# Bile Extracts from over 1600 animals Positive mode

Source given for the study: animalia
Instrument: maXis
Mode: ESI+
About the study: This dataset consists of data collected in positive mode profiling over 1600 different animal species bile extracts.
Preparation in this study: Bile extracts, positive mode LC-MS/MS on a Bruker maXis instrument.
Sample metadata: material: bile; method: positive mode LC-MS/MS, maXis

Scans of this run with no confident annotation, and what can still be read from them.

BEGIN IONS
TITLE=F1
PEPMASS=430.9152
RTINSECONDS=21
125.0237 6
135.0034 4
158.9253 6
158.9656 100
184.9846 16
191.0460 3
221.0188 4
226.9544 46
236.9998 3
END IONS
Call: Likely salt cluster ion: C6O6F9Na4+. A better scan would help confirm this. Estimated probability 0.93.

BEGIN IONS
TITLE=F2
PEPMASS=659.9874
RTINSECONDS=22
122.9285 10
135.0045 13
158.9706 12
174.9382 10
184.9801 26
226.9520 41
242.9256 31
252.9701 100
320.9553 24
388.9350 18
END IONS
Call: Reads as inorganic or metal-containing ion. A better scan would help confirm this. Estimated probability 0.53.

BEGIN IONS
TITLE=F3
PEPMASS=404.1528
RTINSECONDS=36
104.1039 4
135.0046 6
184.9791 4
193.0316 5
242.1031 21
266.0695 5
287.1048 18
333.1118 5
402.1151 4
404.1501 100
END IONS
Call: Ion formula C15H27NNaO10+; adduct and structure open. A better scan would help confirm this.

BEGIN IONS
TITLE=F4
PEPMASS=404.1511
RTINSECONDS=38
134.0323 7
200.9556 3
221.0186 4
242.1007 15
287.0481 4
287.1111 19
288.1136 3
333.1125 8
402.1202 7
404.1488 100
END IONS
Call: Mass differences fit C6H10O5 to 242.1007. No formula scored well. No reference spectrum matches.

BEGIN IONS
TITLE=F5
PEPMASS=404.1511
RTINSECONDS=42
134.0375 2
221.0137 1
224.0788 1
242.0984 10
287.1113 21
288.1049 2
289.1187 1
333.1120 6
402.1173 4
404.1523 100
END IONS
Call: Ion C15H27NNaO10+, likely [M+Na]+ of C15H27NO10; structure open. Estimated probability 0.85.
Peaks:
- 224.0788 C7H14NO7+
- 242.0984 C9H17NNaO5+
- 288.1049 C10H19NNaO7+
- 404.1523 precursor
Possible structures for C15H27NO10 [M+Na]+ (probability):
- 17% CC(C)(COC1OC(CO)C(O)C(O)C1O)C(O)C(=O)NCCC(=O)O
- 83% none of these

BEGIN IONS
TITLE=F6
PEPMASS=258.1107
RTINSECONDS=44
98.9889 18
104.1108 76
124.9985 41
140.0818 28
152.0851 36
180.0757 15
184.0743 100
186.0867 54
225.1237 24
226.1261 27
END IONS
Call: Ion formula probably C8H21NO6P+.

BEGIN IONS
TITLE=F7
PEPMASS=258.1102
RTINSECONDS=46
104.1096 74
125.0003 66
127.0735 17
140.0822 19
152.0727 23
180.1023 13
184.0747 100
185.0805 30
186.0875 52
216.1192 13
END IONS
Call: Ion formula probably C8H21NO6P+.

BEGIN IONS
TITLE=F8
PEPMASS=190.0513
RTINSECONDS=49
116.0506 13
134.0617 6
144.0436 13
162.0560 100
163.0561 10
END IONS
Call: Mass differences fit C2H2O3 to 116.0506. Low-mass fragments fit 116.0506 C8H6N+. No formula scored well. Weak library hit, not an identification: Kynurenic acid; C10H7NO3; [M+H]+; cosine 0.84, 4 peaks.

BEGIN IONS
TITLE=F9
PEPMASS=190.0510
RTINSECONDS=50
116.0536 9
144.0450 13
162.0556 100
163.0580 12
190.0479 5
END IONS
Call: Formula candidates: C10H8NO3+ (score 0.42, explains 47%). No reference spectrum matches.

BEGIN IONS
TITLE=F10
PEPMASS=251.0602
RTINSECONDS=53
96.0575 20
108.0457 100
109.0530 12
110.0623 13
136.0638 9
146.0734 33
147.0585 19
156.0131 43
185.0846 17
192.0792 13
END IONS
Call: Tentatively Sulfadiazine, Nc1ccc(S(=O)(=O)Nc2ncccn2)cc1 (C10H10N4O2S, [M+H]+). Estimated probability 0.70.
Peaks:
- 108.0457 C6H6NO+
- 146.0734 C8H8N3+
- 156.0131 C6H6NO2S+ (C4H5N3 lost)
- 185.0846 C10H9N4+ (H2O2S lost)
- 192.0792 C9H10N3O2+ (CHNS lost)
Possible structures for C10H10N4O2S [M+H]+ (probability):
- 70% Sulfadiazine, Nc1ccc(S(=O)(=O)Nc2ncccn2)cc1
- 16% 4-amino-N-pyrazin-2-ylbenzenesulfonamide, Nc1ccc(S(=O)(=O)Nc2cnccn2)cc1
- 14% none of these

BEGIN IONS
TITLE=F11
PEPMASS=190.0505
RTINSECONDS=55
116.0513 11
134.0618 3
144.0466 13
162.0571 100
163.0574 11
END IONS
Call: Likely Kynurenic acid, O=C(O)c1cc(=O)c2ccccc2[nH]1 (C10H7NO3, [M+H]+). Estimated probability 0.80.
Peaks:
- 116.0513 C8H6N+ (C2H2O3 lost)
- 162.0571 C9H8NO2+ (CO lost)
Possible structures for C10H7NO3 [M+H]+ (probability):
- 80% Kynurenic acid, O=C(O)c1cc(=O)c2ccccc2[nH]1
- 5% 8-hydroxy-2-quinolinecarboxylic acid, O=C(O)c1ccc2cccc(O)c2n1
- 15% none of these

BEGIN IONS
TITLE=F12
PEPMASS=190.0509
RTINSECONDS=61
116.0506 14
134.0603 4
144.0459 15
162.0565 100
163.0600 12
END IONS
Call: Likely Kynurenic acid, O=C(O)c1cc(=O)c2ccccc2[nH]1 (C10H7NO3, [M+H]+). Likely class: Quinolines and derivatives. Estimated probability 0.80.
Peaks:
- 116.0506 C8H6N+ (C2H2O3 lost)
- 134.0603 C8H8NO+ (C2O2 lost)
- 144.0459 C9H6NO+ (CH2O2 lost)
- 162.0565 C9H8NO2+ (CO lost)
Possible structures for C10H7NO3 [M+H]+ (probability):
- 80% Kynurenic acid, O=C(O)c1cc(=O)c2ccccc2[nH]1
- 5% 8-hydroxy-2-quinolinecarboxylic acid, O=C(O)c1ccc2cccc(O)c2n1
- 15% none of these

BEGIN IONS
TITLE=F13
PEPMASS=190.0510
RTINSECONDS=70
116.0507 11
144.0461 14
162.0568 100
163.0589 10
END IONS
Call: Likely Kynurenic acid, O=C(O)c1cc(=O)c2ccccc2[nH]1 (C10H7NO3, [M+H]+). Likely class: Quinolines and derivatives. Estimated probability 0.80.
Peaks:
- 116.0507 C8H6N+ (C2H2O3 lost)
- 144.0461 C9H6NO+ (CH2O2 lost)
- 162.0568 C9H8NO2+ (CO lost)
Possible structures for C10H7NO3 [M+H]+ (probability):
- 80% Kynurenic acid, O=C(O)c1cc(=O)c2ccccc2[nH]1
- 5% 8-hydroxy-2-quinolinecarboxylic acid, O=C(O)c1ccc2cccc(O)c2n1
- 15% none of these

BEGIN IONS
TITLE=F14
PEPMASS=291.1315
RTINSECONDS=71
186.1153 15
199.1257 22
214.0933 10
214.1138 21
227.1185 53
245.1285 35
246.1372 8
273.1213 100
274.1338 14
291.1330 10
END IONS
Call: Ion formula probably C15H19N2O4+. A better scan would help confirm this.

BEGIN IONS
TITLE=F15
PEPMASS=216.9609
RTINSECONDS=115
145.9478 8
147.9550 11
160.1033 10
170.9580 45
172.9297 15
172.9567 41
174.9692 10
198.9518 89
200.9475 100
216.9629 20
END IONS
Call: Ion C6H6BrN2O2+, likely [M+H]+ of C6H5BrN2O2; structure open. Much of the strong signal is not assigned to this ion.

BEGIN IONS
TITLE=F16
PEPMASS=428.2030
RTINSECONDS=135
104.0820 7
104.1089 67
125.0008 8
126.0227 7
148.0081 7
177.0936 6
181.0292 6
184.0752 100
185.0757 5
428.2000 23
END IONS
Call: Tentatively the lipid LPC 9:1;O2 (C17H34NO9P, [M+H]+). Estimated probability 0.56.
Peaks:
- 104.1089 C5H14NO+
- 125.0008 C2H6O4P+

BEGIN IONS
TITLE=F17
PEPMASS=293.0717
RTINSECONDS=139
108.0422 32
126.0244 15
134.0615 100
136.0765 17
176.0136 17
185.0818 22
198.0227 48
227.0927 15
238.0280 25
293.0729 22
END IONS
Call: Tentatively N4-Acetylsulfadiazine, CC(=O)Nc1ccc(S(=O)(=O)Nc2ncccn2)cc1 (C12H12N4O3S, [M+H]+). Likely class: Benzene and substituted derivatives. Estimated probability 0.58.
Peaks:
- 134.0615 C8H8NO+
- 136.0765 C8H10NO+
- 176.0136 C4H6N3O3S+
- 185.0818 C10H9N4+
- 198.0227 C8H8NO3S+ (C4H5N3 lost)
- 227.0927 C12H11N4O+ (H2O2S lost)
- 238.0280 C9H8N3O3S+ (C3H5N lost)
- 293.0729 precursor
Possible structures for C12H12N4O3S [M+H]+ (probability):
- 58% N4-Acetylsulfadiazine, CC(=O)Nc1ccc(S(=O)(=O)Nc2ncccn2)cc1
- 42% none of these

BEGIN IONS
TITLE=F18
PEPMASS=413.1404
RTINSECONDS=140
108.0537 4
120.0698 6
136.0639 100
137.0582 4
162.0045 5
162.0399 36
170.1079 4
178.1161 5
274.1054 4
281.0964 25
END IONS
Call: Likely N6-Threonylcarbamoyladenosine, CC(O)C(NC(=O)Nc1ncnc2c1ncn2C1OC(CO)C(O)C1O)C(=O)O (C15H20N6O8, [M+H]+). Likely class: Purine nucleosides. Estimated probability 0.78.
Peaks:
- 162.0399 C5H8NO5+
- 274.1054 C10H16N3O6+
- 281.0964 C9H17N2O8+
Possible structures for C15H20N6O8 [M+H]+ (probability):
- 78% N6-Threonylcarbamoyladenosine, CC(O)C(NC(=O)Nc1ncnc2c1ncn2C1OC(CO)C(O)C1O)C(=O)O
- 22% none of these

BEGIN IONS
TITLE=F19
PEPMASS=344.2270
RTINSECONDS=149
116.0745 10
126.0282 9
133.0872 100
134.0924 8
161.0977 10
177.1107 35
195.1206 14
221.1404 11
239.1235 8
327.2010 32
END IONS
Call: Tentatively heptaethylene glycol, OCCOCCOCCOCCOCCOCCOCCO (C14H30O8, [M+NH4]+). Estimated probability 0.58.
Peaks:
- 133.0872 C6H13O3+
- 161.0977 C11H13O+
- 327.2010 C14H31O8+ (NH3 lost)
Possible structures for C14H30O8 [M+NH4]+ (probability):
- 58% heptaethylene glycol, OCCOCCOCCOCCOCCOCCOCCO
- 42% none of these

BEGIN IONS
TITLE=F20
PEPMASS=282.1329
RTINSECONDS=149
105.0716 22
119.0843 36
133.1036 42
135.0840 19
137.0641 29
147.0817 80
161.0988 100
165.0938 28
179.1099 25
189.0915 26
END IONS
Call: No formula scored well. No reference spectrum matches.

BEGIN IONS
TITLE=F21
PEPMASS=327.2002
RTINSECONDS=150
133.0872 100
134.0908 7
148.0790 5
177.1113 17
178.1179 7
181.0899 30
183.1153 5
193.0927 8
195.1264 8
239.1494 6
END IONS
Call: Tentatively heptaethylene glycol, OCCOCCOCCOCCOCCOCCOCCO (C14H30O8, [M+H]+). Likely class: Organooxygen compounds. Estimated probability 0.58.
Peaks:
- 133.0872 C6H13O3+
- 177.1113 C8H17O4+
- 239.1494 C10H23O6+ (C4H8O2 lost)
Possible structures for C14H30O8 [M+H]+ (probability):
- 58% heptaethylene glycol, OCCOCCOCCOCCOCCOCCOCCO
- 42% none of these

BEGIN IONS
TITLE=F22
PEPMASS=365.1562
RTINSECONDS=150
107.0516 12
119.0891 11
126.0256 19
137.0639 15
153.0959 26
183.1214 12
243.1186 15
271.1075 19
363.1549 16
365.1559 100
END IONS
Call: Ion formula probably C14H30KO8+. This ion alone may not settle the call.

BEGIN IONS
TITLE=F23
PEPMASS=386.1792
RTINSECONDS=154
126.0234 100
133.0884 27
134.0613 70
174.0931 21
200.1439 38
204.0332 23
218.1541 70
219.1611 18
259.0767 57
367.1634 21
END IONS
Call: No formula scored well. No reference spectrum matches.

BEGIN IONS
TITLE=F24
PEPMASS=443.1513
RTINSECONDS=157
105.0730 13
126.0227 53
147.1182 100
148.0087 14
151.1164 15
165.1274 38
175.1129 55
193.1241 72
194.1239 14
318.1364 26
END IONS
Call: Low-mass fragments fit 147.1182 C11H15+. No formula scored well. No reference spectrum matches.

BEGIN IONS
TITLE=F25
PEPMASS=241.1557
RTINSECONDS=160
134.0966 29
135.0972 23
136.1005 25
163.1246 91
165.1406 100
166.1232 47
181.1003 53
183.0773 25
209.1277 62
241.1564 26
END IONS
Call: Ion formula probably C12H21N2O3+. A better scan would help confirm this. Estimated probability 0.57.
Peaks:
- 134.0966 C9H12N+
- 163.1246 C10H15N2+ (C2H6O3 lost)
- 165.1406 C10H17N2+ (C2H4O3 lost)
- 166.1232 C10H16NO+ (C2H5NO2 lost)
- 183.0773 C8H11N2O3+ (C4H10 lost)
- 209.1277 C11H17N2O2+ (CH4O lost)
- 241.1564 precursor

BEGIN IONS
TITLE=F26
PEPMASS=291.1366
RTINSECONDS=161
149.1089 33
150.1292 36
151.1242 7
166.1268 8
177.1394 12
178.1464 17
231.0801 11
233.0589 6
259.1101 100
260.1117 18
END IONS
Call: Mass differences fit CH4O to 259.1101. Low-mass fragments fit 151.1242 C9H15N2+, 150.1292 C10H16N+. Formula candidates: C12H23N2O4S+ (score 0.17, explains 66%). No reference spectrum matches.

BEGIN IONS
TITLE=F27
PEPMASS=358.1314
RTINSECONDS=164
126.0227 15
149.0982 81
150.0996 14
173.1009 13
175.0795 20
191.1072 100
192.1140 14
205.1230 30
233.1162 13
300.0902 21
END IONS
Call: No formula scored well. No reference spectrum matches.

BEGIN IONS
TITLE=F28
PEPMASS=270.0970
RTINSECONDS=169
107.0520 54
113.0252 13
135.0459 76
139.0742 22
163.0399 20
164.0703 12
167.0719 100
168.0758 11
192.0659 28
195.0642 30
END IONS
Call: Ion C12H16NO6+, likely [M+H]+ of C12H15NO6; structure open. Likely class: Carboxylic acids and derivatives. Estimated probability 0.75.
Peaks:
- 113.0252 C5H5O3+
- 135.0459 C8H7O2+
- 163.0399 C9H7O3+
- 164.0703 C9H10NO2+
- 167.0719 C9H11O3+
- 192.0659 C10H10NO3+ (C2H6O3 lost)
- 195.0642 C10H11O4+ (C2H5NO2 lost)

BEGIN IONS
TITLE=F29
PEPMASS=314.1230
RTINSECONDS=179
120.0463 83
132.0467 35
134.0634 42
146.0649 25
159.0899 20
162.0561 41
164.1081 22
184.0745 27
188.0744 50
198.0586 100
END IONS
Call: Ion formula C14H20NO7+; adduct and structure open. A better scan would help confirm this.

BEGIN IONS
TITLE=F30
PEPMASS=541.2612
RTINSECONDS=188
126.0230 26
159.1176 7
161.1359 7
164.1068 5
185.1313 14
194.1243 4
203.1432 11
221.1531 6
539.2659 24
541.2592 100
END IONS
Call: Low-mass fragments fit 159.1176 C12H15+. No formula scored well. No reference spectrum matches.
